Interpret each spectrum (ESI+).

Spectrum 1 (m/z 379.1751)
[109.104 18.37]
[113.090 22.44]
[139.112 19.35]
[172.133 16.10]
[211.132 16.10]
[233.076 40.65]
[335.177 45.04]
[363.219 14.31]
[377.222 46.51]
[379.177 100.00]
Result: Best ion formula, uncertain: C20H27O7+. This spectrum alone may not be enough to confirm it. Some main peaks are unassigned, so the spectrum may be mixed. Retention time: 269 s.

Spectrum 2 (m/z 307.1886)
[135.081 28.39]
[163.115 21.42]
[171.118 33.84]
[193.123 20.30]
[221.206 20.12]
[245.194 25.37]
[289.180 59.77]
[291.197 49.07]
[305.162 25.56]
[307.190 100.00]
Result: Best ion formula, uncertain: C18H27O4+. Retention time: 269 s.

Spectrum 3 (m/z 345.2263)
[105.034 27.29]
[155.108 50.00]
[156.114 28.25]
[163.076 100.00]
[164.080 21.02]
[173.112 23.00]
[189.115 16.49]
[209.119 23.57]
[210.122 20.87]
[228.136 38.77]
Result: Low-mass fragments fit 155.108 C9H15O2+. Retention time: 273 s.

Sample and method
Organism or sample type: Homo sapiens
MS platform: maXis
Sample: material: skin swab; treatment: decomposition of donor body outdoors; clinical group: deceased; method: reverse phase C18, positive ESI, maXis II; extract: 80% methanol
Title: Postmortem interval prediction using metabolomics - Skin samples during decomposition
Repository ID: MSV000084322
